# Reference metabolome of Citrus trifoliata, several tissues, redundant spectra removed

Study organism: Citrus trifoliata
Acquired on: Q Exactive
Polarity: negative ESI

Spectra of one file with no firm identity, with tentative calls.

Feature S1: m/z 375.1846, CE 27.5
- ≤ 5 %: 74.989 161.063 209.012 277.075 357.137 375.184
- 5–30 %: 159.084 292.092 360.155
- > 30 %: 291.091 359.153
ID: Formula candidates: C20H28N2O3P-, score 0.15.

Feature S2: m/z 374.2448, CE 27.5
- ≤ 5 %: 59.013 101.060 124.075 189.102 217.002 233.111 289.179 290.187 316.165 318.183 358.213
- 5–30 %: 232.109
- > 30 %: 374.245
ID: Ion C21H32N3O3-, likely [M-H]- of C21H33N3O3; structure open. Class: Benzene and substituted derivatives.
Peak formulas, by exact mass: 232.109: C12H14N3O2-; 289.179: C16H23N3O2-•; 290.187: C16H24N3O2- (C5H8O lost); 318.183: C17H24N3O3- (C4H8 lost); 358.213: C20H28N3O3- (CH4 lost); 374.245: C21H32N3O3- precursor
Candidates for C21H33N3O3 [M-H]-, with the chance of each: CC(C)(C)C(=O)Nc1cc(NC(=O)C(C)(C)C)cc(NC(=O)C(C)(C)C)c1 0.47; CC(C)(C)C(=O)Nc1ccc(NC(=O)C(C)(C)C)c(NC(=O)C(C)(C)C)c1 0.04; N-[3,5-bis(2-methylbutanoylamino)phenyl]-2-methylbutanamide, CCC(C)C(=O)Nc1cc(NC(=O)C(C)CC)cc(NC(=O)C(C)CC)c1 0.04; something else 0.45

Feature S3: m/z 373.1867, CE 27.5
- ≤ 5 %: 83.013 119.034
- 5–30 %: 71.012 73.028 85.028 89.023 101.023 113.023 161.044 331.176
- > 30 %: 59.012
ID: Ion formula probably C18H29O8-. This spectrum alone may not be enough to confirm it.

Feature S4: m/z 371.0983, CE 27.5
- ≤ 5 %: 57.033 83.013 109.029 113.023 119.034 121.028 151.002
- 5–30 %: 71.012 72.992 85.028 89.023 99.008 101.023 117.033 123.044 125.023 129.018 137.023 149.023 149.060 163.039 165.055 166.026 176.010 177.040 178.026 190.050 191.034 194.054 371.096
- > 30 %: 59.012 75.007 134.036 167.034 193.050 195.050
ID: Losses from the precursor: C6H12O6 to 191.034. Low-mass fragments fit 166.026 C6H4N3O3-.

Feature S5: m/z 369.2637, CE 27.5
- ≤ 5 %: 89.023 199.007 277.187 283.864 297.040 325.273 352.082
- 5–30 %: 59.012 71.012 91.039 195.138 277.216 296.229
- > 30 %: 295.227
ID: Formula candidates: C21H37O5-, score 0.32.

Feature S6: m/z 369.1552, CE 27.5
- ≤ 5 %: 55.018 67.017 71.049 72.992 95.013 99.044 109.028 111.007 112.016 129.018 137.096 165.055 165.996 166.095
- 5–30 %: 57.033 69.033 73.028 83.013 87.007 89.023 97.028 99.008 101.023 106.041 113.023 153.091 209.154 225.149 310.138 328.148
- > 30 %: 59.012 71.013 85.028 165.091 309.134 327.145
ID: Ion formula C18H25O8-; adduct and structure open.

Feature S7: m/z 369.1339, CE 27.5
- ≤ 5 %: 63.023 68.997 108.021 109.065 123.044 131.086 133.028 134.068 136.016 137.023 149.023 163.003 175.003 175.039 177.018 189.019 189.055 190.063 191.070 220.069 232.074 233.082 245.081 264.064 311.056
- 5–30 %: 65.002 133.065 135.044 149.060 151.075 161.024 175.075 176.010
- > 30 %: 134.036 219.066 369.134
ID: Ion formula C21H21O6-; adduct and structure open.

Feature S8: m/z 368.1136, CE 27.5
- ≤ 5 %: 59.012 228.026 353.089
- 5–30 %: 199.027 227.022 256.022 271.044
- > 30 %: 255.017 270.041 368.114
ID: Ion formula probably C20H18NO6-.
Peak formulas, by exact mass: 270.041: C14H8NO5- (C6H10O lost); 368.114: C20H18NO6- precursor

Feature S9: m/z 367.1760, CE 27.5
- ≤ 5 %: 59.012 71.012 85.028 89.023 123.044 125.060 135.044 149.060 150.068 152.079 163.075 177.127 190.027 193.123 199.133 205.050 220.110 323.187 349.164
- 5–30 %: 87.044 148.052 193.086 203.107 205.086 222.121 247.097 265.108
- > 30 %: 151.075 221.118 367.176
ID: Ion C19H27O7-, likely [M-H]- of C19H28O7; structure open.
Peak formulas, by exact mass: 193.086: C11H13O3-; 193.123: C12H17O2-; 205.050: C11H9O4-; 221.118: C13H17O3-; 247.097: C14H15O4-; 265.108: C14H17O5-; 367.176: C19H27O7- precursor

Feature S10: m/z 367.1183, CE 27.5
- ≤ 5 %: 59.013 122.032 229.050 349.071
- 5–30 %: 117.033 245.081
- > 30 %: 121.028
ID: Ion C21H19O6-, likely [M-H]- of C21H20O6; structure open.

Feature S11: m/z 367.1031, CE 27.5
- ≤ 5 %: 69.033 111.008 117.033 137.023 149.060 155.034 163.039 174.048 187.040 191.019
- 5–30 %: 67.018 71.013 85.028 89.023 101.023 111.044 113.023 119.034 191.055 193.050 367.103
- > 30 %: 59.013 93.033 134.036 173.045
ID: Ion formula probably C17H19O9-. This spectrum alone may not be enough to confirm it.

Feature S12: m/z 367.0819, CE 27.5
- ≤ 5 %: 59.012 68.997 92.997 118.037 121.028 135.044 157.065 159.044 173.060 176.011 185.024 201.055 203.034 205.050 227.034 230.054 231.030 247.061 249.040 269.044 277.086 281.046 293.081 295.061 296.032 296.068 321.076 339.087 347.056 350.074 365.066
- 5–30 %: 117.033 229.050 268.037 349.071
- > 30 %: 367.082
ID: Ion formula C20H15O7-; adduct and structure open.
Peak formulas, by exact mass: 173.060: C11H9O2-; 229.050: C13H9O4-; 231.030: C12H7O5-; 247.061: C13H11O5-; 249.040: C12H9O6-; 268.037: C15H8O5-•; 281.046: C16H9O5- (C4H6O2 lost); 321.076: C19H13O5- (CH2O2 lost); 349.071: C20H13O6- (H2O lost); 367.082: C20H15O7- precursor

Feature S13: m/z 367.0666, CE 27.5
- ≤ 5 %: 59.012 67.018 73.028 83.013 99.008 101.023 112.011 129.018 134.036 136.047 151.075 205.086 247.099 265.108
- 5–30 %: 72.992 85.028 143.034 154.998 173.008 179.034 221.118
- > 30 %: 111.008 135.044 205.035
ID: Ion formula C16H15O10-; adduct and structure open.

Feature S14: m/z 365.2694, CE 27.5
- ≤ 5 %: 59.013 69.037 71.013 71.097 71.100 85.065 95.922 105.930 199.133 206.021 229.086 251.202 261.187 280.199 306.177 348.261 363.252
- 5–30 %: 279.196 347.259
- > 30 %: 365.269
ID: Losses from the precursor: H2O to 347.259. Formula candidates: C22H37O4-, score 0.92. If right, neutral C22H38O4, [M-H]-. Under C22H37O4-: assigned ions: 347.259 C22H35O3-, 279.196 C17H27O3-, 261.187 C17H25O2-.

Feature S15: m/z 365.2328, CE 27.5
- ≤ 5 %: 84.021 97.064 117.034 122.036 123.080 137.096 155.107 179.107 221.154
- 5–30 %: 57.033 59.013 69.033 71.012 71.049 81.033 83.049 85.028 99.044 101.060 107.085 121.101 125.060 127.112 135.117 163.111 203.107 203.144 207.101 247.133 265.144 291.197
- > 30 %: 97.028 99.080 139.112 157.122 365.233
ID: Ion formula probably C21H33O5-.

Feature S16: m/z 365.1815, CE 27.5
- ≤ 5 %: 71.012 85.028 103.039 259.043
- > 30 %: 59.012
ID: Ion formula probably C16H29O9-. This spectrum alone may not be enough to confirm it.
